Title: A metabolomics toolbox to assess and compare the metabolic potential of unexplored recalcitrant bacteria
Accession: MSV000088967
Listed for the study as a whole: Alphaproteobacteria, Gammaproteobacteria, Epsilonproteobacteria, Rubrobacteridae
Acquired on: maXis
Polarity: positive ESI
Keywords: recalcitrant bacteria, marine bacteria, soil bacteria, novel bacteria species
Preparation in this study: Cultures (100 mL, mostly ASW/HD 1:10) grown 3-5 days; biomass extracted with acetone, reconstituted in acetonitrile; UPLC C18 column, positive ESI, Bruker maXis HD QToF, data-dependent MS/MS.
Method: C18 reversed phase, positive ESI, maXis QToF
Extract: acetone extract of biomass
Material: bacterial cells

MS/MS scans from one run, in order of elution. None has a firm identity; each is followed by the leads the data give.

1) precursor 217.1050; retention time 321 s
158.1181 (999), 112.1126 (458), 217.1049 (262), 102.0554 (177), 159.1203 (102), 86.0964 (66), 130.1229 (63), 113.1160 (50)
By mass alone: 112.1126 C7H14N+, 86.0964 C5H12N+.

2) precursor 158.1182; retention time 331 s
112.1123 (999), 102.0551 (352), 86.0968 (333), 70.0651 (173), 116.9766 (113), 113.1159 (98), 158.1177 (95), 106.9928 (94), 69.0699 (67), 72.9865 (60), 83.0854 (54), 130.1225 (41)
C8H16NO2+; most likely C8H15NO2 as [M+H]+. No structure assigned.
Fragment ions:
69.0699 C5H9+ (C3H7NO2 lost)
70.0651 C4H8N+ (C4H8O2 lost)
83.0854 C6H11+ (C2H5NO2 lost)
86.0968 C5H12N+ (C3H4O2 lost)
102.0551 C4H8NO2+ (C4H8 lost)
112.1123 C7H14N+ (CH2O2 lost)
130.1225 C7H16NO+ (CO lost)
158.1177 C8H16NO2+ (precursor)

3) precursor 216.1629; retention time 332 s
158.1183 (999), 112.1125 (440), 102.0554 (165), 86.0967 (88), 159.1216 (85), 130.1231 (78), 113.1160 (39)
Unassigned.

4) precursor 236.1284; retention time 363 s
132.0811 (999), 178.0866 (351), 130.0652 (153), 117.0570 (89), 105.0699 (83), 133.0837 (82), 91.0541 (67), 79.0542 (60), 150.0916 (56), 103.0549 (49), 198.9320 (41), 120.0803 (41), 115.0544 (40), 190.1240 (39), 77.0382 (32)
[M+H]+ of C13H17NO3; best candidate, uncertain: 2-(3-oxobutylamino)-3-phenylpropanoic acid, CC(=O)CCNC(Cc1ccccc1)C(=O)O.
Fragment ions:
79.0542 C6H7+ (C7H11NO3 lost)
91.0541 C7H7+ (C6H11NO3 lost)
103.0549 C8H7+ (C5H11NO3 lost)
105.0699 C8H9+ (C5H9NO3 lost)
115.0544 C9H7+ (C4H11NO3 lost)
120.0803 C8H10N+ (C5H8O3 lost)
130.0652 C9H8N+ (C4H10O3 lost)
132.0811 C9H10N+ (C4H8O3 lost)
150.0916 C9H12NO+ (C4H6O2 lost)
178.0866 C10H12NO2+ (C3H6O lost)
Possible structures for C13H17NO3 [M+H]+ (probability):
2-(3-oxobutylamino)-3-phenylpropanoic acid, CC(=O)CCNC(Cc1ccccc1)C(=O)O, p=0.53
not listed, p=0.47

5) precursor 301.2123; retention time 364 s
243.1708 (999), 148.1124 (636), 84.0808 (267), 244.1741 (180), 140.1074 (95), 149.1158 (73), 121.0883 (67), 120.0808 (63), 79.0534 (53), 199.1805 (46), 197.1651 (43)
Ranked ion formulas (unconfirmed): C15H29N2O4+ (85% of fragment height). Top candidate: [M+H]+ of C15H28N2O4. Under C15H29N2O4+: peaks explained: 243.1708 C12H23N2O3+, 199.1805 C11H23N2O+, 197.1651 C11H21N2O+, 148.1124 C10H14N+, 140.1074 C8H14NO+, 120.0808 C8H10N+, 84.0808 C5H10N+, 79.0534 C6H7+.

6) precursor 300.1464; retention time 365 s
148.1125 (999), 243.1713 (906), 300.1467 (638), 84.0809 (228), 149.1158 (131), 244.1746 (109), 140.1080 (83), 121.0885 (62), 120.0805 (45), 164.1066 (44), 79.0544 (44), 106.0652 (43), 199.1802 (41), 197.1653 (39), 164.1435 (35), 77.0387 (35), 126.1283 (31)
By mass alone: 148.1125 C10H14N+, 140.1080 C8H14NO+, 84.0809 C5H10N+. Possible markers: 84.0809 (lysine or pipecolate immonium).

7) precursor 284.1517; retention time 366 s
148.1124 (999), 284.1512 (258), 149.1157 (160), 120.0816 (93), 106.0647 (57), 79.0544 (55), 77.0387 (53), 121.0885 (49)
Ranked ion formulas (unconfirmed): C14H22NO5+ (85% of fragment height). By mass alone: 148.1124 C10H14N+, 120.0816 C8H10N+, 79.0544 C6H7+, 77.0387 C6H5+.

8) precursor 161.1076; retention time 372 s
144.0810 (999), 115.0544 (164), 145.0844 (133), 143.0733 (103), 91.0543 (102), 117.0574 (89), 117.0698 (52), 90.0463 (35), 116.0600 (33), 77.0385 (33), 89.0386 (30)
Likely Tryptamine, NCCc1c[nH]c2ccccc12 (C10H12N2, [M+H]+).
Fragment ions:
91.0543 C7H7+ (C3H6N2 lost)
115.0544 C9H7+ (CH6N2 lost)
117.0698 C9H9+ (CH4N2 lost)
144.0810 C10H10N+ (NH3 lost)
Possible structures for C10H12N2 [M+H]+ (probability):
Tryptamine, NCCc1c[nH]c2ccccc12, p=0.82
not listed, p=0.18

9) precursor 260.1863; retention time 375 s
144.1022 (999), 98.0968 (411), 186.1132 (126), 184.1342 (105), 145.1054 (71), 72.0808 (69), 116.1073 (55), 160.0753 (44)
Best ion formula, uncertain: C13H26NO4+. Class: Carboxylic acids and derivatives.
Fragment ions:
72.0808 C4H10N+ (C9H16O4 lost)
98.0968 C6H12N+ (C7H14O4 lost)
116.1073 C6H14NO+ (C7H12O3 lost)
144.1022 C7H14NO2+ (C6H12O2 lost)
184.1342 C10H18NO2+ (C3H8O2 lost)
186.1132 C9H16NO3+ (C4H10O lost)

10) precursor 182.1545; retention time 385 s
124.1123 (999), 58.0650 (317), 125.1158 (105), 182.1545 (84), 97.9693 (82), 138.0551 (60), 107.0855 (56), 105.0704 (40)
C11H20NO+; most likely C11H19NO as [M+H]+. No structure assigned.
Fragment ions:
58.0650 C3H8N+ (C8H12O lost)
105.0704 C8H9+ (C3H11NO lost)
107.0855 C8H11+ (C3H9NO lost)
124.1123 C8H14N+ (C3H6O lost)
182.1545 C11H20NO+ (precursor)

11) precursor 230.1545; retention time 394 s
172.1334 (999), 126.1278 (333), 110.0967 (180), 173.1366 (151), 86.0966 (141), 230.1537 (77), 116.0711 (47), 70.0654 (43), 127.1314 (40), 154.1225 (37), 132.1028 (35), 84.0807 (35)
By mass alone: 110.0967 C7H12N+, 86.0966 C5H12N+.

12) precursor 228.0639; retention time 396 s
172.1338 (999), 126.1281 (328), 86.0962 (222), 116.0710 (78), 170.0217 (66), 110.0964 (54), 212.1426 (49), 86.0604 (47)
Best ion formula, uncertain: C11H11NNaO3+. Another ion of the same compound would help confirm this. Some main peaks are unassigned, so the spectrum may be mixed.

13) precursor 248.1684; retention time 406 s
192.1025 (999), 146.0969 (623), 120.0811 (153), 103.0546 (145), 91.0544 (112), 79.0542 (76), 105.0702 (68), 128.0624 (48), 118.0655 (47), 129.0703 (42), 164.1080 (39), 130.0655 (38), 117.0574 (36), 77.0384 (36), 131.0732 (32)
Unknown.

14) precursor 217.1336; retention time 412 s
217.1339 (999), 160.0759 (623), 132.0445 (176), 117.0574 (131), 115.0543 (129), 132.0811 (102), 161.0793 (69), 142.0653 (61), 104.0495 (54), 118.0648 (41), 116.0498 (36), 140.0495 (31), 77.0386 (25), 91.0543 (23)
C13H17N2O+; most likely C13H16N2O as [M+H]+. No structure assigned.
Fragment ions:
104.0495 C7H6N+ (C6H11NO lost)
115.0543 C9H7+ (C4H10N2O lost)
116.0498 C8H6N+ (C5H11NO lost)
118.0648 C8H8N+ (C5H9NO lost)
132.0445 C8H6NO+ (C5H11N lost)
132.0811 C9H10N+ (C4H7NO lost)
140.0495 C10H6N+ (C3H11NO lost)
142.0653 C10H8N+ (C3H9NO lost)
160.0759 C10H10NO+ (C3H7N lost)
217.1339 C13H17N2O+ (precursor)
Possible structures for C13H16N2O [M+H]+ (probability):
2'-ethylspiro[1H-indole-3,3'-pyrrolidine]-2-one, CCC1NCCC12C(=O)Nc1ccccc12, p=0.05
CC1N(C)CCC12C(=O)Nc1ccccc12 (in silico), p=0.04
2',2'-dimethylspiro[1H-indole-3,3'-pyrrolidine]-2-one, CC1(C)NCCC12C(=O)Nc1ccccc12, p=0.04
1'-ethylspiro[1H-indole-3,3'-pyrrolidine]-2-one, CCN1CCC2(C1)C(=O)Nc1ccccc12, p=0.03
not listed, p=0.84

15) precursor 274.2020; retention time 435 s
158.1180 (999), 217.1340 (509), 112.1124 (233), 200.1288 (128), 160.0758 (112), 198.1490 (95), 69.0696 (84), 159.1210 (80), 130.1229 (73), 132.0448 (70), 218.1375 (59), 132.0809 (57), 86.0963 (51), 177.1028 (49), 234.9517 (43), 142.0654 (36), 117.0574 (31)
Best ion formula, uncertain: C14H28NO4+. Class: Carboxylic acids and derivatives.
Fragment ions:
69.0696 C5H9+
86.0963 C5H12N+ (C9H16O4 lost)
112.1124 C7H14N+ (C7H14O4 lost)
130.1229 C7H16NO+ (C7H12O3 lost)
132.0809 C9H10N+ (C5H18O4 lost)
158.1180 C8H16NO2+ (C6H12O2 lost)
198.1490 C11H20NO2+ (C3H8O2 lost)
200.1288 C10H18NO3+ (C4H10O lost)

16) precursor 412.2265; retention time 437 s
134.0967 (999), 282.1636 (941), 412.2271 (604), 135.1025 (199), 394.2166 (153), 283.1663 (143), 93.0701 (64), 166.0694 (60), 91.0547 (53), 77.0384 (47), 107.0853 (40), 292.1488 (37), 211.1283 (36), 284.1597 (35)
Ranked ion formulas (unconfirmed): C20H34N3O4S+ (100% of fragment height). Top candidate: [M+H]+ of C20H33N3O4S. Under C20H34N3O4S+: fragments: 394.2166 C20H32N3O3S+, 282.1636 C14H24N3OS+, 166.0694 C9H12NS+, 134.0967 C9H12N+, 93.0701 C7H9+, 91.0547 C7H7+, 77.0384 C6H5+. Neutral losses: H2O to 394.2166.

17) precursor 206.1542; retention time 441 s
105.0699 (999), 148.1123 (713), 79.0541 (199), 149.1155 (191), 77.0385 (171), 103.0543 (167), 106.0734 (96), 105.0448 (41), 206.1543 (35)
Likely CC(=O)CC(C)NCCc1ccccc1 (C13H19NO, [M+H]+).
Fragment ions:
77.0385 C6H5+ phenyl
79.0541 C6H7+ from *c1ccccc1
103.0543 C8H7+ (C5H13NO lost)
105.0699 C8H9+ from *CCc1ccccc1
148.1123 C10H14N+ from *C(C)NCCc1ccccc1
206.1543 C13H20NO+ (precursor)
Possible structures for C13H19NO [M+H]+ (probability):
CC(=O)CC(C)NCCc1ccccc1, p=0.81
4-[methyl(2-phenylethyl)amino]butan-2-one, CC(=O)CCN(C)CCc1ccccc1, p=0.13
not listed, p=0.06

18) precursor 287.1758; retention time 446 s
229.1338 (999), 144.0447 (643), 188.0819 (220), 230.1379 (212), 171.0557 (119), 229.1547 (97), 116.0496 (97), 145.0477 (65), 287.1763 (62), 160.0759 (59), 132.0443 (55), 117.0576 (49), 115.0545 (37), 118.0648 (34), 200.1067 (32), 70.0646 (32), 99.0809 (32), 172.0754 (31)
C17H23N2O2+; most likely C17H22N2O2 as [M+H]+. No structure assigned.
Fragment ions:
116.0496 C8H6N+ (C9H17NO2 lost)
132.0443 C8H6NO+ (C9H17NO lost)
144.0447 C9H6NO+ (C8H17NO lost)
160.0759 C10H10NO+ (C7H13NO lost)
171.0557 C10H7N2O+ (C7H16O lost)
229.1338 C14H17N2O+ (C3H6O lost)
287.1763 C17H23N2O2+ (precursor)

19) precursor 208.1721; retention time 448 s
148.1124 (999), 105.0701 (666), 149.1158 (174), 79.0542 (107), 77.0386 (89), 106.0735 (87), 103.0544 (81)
C13H22NO+; most likely C13H21NO as [M+H]+. No structure assigned.
Fragment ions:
77.0386 C6H5+ (C7H17NO lost)
79.0542 C6H7+ (C7H15NO lost)
103.0544 C8H7+ (C5H15NO lost)
105.0701 C8H9+ (C5H13NO lost)
148.1124 C10H14N+ (C3H8O lost)

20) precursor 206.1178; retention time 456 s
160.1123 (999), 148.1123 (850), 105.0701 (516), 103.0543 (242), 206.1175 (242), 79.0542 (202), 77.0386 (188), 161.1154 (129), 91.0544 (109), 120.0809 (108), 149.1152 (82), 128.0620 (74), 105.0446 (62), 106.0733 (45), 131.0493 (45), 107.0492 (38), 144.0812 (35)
C12H16NO2+; most likely C12H15NO2 as [M+H]+. No structure assigned.
Fragment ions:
77.0386 C6H5+ (C6H11NO2 lost)
79.0542 C6H7+ (C6H9NO2 lost)
91.0544 C7H7+ (C5H9NO2 lost)
103.0543 C8H7+ (C4H9NO2 lost)
105.0701 C8H9+ (C4H7NO2 lost)
120.0809 C8H10N+ (C4H6O2 lost)
131.0493 C9H7O+ (C3H9NO lost)
148.1123 C10H14N+ (C2H2O2 lost)
160.1123 C11H14N+ (CH2O2 lost)
206.1175 C12H16NO2+ (precursor)
Possible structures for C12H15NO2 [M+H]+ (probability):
2-(cyclopropylamino)-3-phenylpropanoic acid, O=C(O)C(Cc1ccccc1)NC1CC1, p=0.08
3-phenyl-2-(prop-2-enylamino)propanoic acid, C=CCNC(Cc1ccccc1)C(=O)O, p=0.05
not listed, p=0.87

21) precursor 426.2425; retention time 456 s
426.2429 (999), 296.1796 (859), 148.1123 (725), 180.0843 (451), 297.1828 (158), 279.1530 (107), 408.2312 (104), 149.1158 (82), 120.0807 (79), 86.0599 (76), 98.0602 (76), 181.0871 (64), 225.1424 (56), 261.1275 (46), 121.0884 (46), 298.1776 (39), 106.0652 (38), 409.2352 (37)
Ranked ion formulas (unconfirmed): C21H36N3O4S+ (97% of fragment height). Neutral losses: H2O to 408.2312. By mass alone: 148.1123 C10H14N+, 120.0807 C8H10N+, 86.0599 C4H8NO+.

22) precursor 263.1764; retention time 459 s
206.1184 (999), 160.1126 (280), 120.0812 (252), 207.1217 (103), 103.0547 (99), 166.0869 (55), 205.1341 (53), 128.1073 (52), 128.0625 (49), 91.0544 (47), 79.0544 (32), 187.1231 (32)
C15H23N2O2+; most likely C15H22N2O2 as [M+H]+. No structure assigned.
Fragment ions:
91.0544 C7H7+ (C8H16N2O2 lost)
103.0547 C8H7+ (C7H16N2O2 lost)
120.0812 C8H10N+ (C7H13NO2 lost)
128.1073 C7H14NO+ (C8H9NO lost)
160.1126 C11H14N+ (C4H9NO2 lost)
166.0869 C9H12NO2+ (C6H11N lost)
205.1341 C12H17N2O+ (C3H6O lost)
206.1184 C12H16NO2+ (C3H7N lost)

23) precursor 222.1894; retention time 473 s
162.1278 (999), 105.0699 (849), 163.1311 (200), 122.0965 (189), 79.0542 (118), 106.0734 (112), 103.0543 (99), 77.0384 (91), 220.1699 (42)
No confident match or formula.

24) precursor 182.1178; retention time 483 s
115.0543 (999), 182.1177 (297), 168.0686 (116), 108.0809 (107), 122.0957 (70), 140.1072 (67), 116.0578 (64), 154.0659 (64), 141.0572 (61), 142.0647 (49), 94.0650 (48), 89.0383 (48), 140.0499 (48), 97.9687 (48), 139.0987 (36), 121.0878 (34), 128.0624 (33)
C10H16NO2+; most likely C10H15NO2 as [M+H]+. No structure assigned.
Fragment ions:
89.0383 C7H5+ (C3H11NO2 lost)
94.0650 C6H8N+ (C4H8O2 lost)
108.0809 C7H10N+ (C3H6O2 lost)
115.0543 C9H7+ (CH9NO2 lost)
122.0957 C8H12N+ (C2H4O2 lost)
140.1072 C8H14NO+ (C2H2O lost)
182.1177 C10H16NO2+ (precursor)

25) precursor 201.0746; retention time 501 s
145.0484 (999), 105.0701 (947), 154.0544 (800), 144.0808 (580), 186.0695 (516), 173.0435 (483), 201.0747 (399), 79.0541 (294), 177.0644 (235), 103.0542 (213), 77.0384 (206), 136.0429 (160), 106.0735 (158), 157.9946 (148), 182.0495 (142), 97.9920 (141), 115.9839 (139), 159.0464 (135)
Likely calcium adduct ion: CaC7H17N2S+.
